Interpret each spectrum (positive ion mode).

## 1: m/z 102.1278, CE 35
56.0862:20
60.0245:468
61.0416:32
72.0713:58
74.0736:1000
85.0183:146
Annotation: Ion formula probably C6H16N+. A better scan would help confirm this. Some main peaks are unassigned, so the spectrum may be mixed. Retention time: 1408 s.

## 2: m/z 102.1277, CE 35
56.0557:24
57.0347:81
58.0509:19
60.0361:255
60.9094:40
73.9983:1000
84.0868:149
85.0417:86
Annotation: Ion formula probably C6H16N+. Some main peaks are unassigned, so the spectrum may be mixed. Retention time: 1415 s.

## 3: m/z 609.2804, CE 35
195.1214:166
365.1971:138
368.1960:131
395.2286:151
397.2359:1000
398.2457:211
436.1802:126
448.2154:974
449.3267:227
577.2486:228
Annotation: Tentatively Reserpine, COC(=O)C1C2CC3c4[nH]c5cc(OC)ccc5c4CCN3CC2CC(OC(=O)c2cc(OC)c(OC)c(OC)c2)C1OC (C33H40N2O9, [M+H]+). A better scan would help confirm this. Retention time: 1411 s.
Peak formulas, by exact mass: 195.1214 = C8H19O5+; 365.1971 = C20H29O6+; 398.2457 = C28H32NO+
Ranked candidates for C33H40N2O9 [M+H]+: Reserpine, COC(=O)C1C2CC3c4[nH]c5cc(OC)ccc5c4CCN3CC2CC(OC(=O)c2cc(OC)c(OC)c(OC)c2)C1OC (0.66); Methoserpidine, COC(=O)C1C2CC3c4[nH]c5ccc(OC)cc5c4CCN3CC2CC(OC(=O)c2cc(OC)c(OC)c(OC)c2)C1OC (0.16); none of these (0.18)

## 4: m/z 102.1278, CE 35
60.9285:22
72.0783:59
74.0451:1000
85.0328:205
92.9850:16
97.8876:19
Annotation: Ion formula probably C6H16N+. Some main peaks are unassigned, so the spectrum may be mixed. Retention time: 1413 s.

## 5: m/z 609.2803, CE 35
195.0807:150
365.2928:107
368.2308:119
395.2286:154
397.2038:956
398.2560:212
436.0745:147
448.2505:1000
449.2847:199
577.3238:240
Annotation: Ion formula probably C33H41N2O9+. A better scan would help confirm this. Retention time: 1408 s.
Peak formulas, by exact mass: 195.0807 = C14H11O+
Ranked candidates for C33H40N2O9 [M+H]+: Reserpine, COC(=O)C1C2CC3c4[nH]c5cc(OC)ccc5c4CCN3CC2CC(OC(=O)c2cc(OC)c(OC)c(OC)c2)C1OC (0.30); Methoserpidine, COC(=O)C1C2CC3c4[nH]c5ccc(OC)cc5c4CCN3CC2CC(OC(=O)c2cc(OC)c(OC)c(OC)c2)C1OC (0.09); none of these (0.61)

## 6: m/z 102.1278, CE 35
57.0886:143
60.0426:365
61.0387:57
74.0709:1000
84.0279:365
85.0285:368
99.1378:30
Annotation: Ion formula probably C6H16N+. Some main peaks are unassigned, so the spectrum may be mixed. Retention time: 1417 s.

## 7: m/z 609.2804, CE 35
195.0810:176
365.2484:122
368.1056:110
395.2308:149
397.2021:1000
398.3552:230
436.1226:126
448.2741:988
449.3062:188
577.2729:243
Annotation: Tentatively Reserpine, COC(=O)C1C2CC3c4[nH]c5cc(OC)ccc5c4CCN3CC2CC(OC(=O)c2cc(OC)c(OC)c(OC)c2)C1OC (C33H40N2O9, [M+H]+). A better scan would help confirm this. Retention time: 1418 s.
Peak formulas, by exact mass: 195.0810 = C14H11O+; 365.2484 = C25H33O2+; 397.2021 = C24H29O5+; 449.3062 = C30H41O3+
Ranked candidates for C33H40N2O9 [M+H]+: Reserpine, COC(=O)C1C2CC3c4[nH]c5cc(OC)ccc5c4CCN3CC2CC(OC(=O)c2cc(OC)c(OC)c(OC)c2)C1OC (0.50); Methoserpidine, COC(=O)C1C2CC3c4[nH]c5ccc(OC)cc5c4CCN3CC2CC(OC(=O)c2cc(OC)c(OC)c(OC)c2)C1OC (0.16); none of these (0.34)

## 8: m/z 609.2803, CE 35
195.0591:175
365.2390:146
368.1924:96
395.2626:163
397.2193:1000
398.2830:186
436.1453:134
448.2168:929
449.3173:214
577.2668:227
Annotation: Ion formula probably C33H41N2O9+. Retention time: 1414 s.

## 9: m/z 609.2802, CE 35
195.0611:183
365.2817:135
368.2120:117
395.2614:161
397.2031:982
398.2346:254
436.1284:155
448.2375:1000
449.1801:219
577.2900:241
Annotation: [M+H]+ of C33H40N2O9; probably Reserpine, COC(=O)C1C2CC3c4[nH]c5cc(OC)ccc5c4CCN3CC2CC(OC(=O)c2cc(OC)c(OC)c(OC)c2)C1OC or a near isomer. A better scan would help confirm this. Retention time: 1419 s.
Peak formulas, by exact mass: 195.0611 = C5H11N2O6+; 397.2031 = C24H29O5+; 449.1801 = C23H29O9+
Ranked candidates for C33H40N2O9 [M+H]+: Reserpine, COC(=O)C1C2CC3c4[nH]c5cc(OC)ccc5c4CCN3CC2CC(OC(=O)c2cc(OC)c(OC)c(OC)c2)C1OC (0.35); Methoserpidine, COC(=O)C1C2CC3c4[nH]c5ccc(OC)cc5c4CCN3CC2CC(OC(=O)c2cc(OC)c(OC)c(OC)c2)C1OC (0.03); none of these (0.62)

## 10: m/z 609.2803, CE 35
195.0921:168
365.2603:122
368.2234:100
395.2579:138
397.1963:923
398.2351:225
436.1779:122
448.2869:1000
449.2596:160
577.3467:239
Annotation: Tentatively Reserpine, COC(=O)C1C2CC3c4[nH]c5cc(OC)ccc5c4CCN3CC2CC(OC(=O)c2cc(OC)c(OC)c(OC)c2)C1OC (C33H40N2O9, [M+H]+). A better scan would help confirm this. Retention time: 1413 s.
Peak formulas, by exact mass: 195.0921 = C13H11N2+; 365.2603 = C24H33N2O+; 368.2234 = C23H30NO3+; 436.1779 = C25H26NO6+; 448.2869 = C29H38NO3+; 449.2596 = C31H33N2O+
Ranked candidates for C33H40N2O9 [M+H]+: Reserpine, COC(=O)C1C2CC3c4[nH]c5cc(OC)ccc5c4CCN3CC2CC(OC(=O)c2cc(OC)c(OC)c(OC)c2)C1OC (0.52); Methoserpidine, COC(=O)C1C2CC3c4[nH]c5ccc(OC)cc5c4CCN3CC2CC(OC(=O)c2cc(OC)c(OC)c(OC)c2)C1OC (0.19); none of these (0.29)

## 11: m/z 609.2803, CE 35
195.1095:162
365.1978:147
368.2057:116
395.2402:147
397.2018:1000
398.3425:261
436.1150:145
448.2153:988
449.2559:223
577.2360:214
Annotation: Tentatively Reserpine, COC(=O)C1C2CC3c4[nH]c5cc(OC)ccc5c4CCN3CC2CC(OC(=O)c2cc(OC)c(OC)c(OC)c2)C1OC (C33H40N2O9, [M+H]+). A better scan would help confirm this. Retention time: 1410 s.
Peak formulas, by exact mass: 368.2057 = C19H30NO6+; 397.2018 = C24H29O5+
Ranked candidates for C33H40N2O9 [M+H]+: Reserpine, COC(=O)C1C2CC3c4[nH]c5cc(OC)ccc5c4CCN3CC2CC(OC(=O)c2cc(OC)c(OC)c(OC)c2)C1OC (0.67); Methoserpidine, COC(=O)C1C2CC3c4[nH]c5ccc(OC)cc5c4CCN3CC2CC(OC(=O)c2cc(OC)c(OC)c(OC)c2)C1OC (0.16); none of these (0.17)

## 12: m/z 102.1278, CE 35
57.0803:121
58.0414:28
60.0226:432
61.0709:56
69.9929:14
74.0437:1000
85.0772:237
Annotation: Ion formula probably C6H16N+. Some main peaks are unassigned, so the spectrum may be mixed. Retention time: 1410 s.

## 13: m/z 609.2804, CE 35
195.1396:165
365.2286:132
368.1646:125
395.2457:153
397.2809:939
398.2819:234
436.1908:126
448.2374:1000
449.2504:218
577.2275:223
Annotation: Tentatively Reserpine, COC(=O)C1C2CC3c4[nH]c5cc(OC)ccc5c4CCN3CC2CC(OC(=O)c2cc(OC)c(OC)c(OC)c2)C1OC (C33H40N2O9, [M+H]+). A better scan would help confirm this. Retention time: 1416 s.
Peak formulas, by exact mass: 195.1396 = C12H19O2+; 368.1646 = C25H22NO2+
Ranked candidates for C33H40N2O9 [M+H]+: Reserpine, COC(=O)C1C2CC3c4[nH]c5cc(OC)ccc5c4CCN3CC2CC(OC(=O)c2cc(OC)c(OC)c(OC)c2)C1OC (0.52); Methoserpidine, COC(=O)C1C2CC3c4[nH]c5ccc(OC)cc5c4CCN3CC2CC(OC(=O)c2cc(OC)c(OC)c(OC)c2)C1OC (0.19); none of these (0.29)

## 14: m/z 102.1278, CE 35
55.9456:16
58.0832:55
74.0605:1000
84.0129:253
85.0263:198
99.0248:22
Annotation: Ion formula probably C6H16N+. Some main peaks are unassigned, so the spectrum may be mixed. Retention time: 1412 s.

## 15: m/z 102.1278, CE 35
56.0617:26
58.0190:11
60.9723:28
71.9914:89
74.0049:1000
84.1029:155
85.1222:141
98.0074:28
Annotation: Ion formula probably C6H16N+. Some main peaks are unassigned, so the spectrum may be mixed. Retention time: 1418 s.

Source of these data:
Source given for the study: Cucurbita maxima
MS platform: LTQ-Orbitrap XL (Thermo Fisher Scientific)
Run details: isolate: KDRI2022_SE67_CM0001; tissue: fruit; treatment: boiled
Study: LC-MS analysis of boiled squash
Repository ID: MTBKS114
